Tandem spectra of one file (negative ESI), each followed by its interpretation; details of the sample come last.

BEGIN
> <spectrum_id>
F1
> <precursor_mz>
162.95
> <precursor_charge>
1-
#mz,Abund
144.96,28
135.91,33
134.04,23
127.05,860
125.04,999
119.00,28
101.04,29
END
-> Tentative composition C6H3Cl2O-. What was isolated is the M+2 isotope of that ion. Retention 2612 s. CE 35.

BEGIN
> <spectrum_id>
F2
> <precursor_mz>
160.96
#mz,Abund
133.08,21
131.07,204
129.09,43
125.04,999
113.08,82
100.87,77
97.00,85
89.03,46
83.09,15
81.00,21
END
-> Ion formula C6H3Cl2O-; adduct and structure open. This scan alone may not settle the call. Retention 2615 s. CE 35.

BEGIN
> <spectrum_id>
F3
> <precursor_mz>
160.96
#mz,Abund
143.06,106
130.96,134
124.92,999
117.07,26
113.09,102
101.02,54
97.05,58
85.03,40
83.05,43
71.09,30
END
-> Ion formula C6H3Cl2O-; adduct and structure open. This scan alone may not settle the call. Retention 2614 s. CE 35.

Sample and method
Listed for the study as a whole: Jatropha curcas, blank sample
Mass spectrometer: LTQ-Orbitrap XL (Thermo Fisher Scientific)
Sample metadata: dev stage: stage 4; organism: Jatropha curcas; isolate: KDRI2022_SE15_JC0004; tissue: fruit
Title: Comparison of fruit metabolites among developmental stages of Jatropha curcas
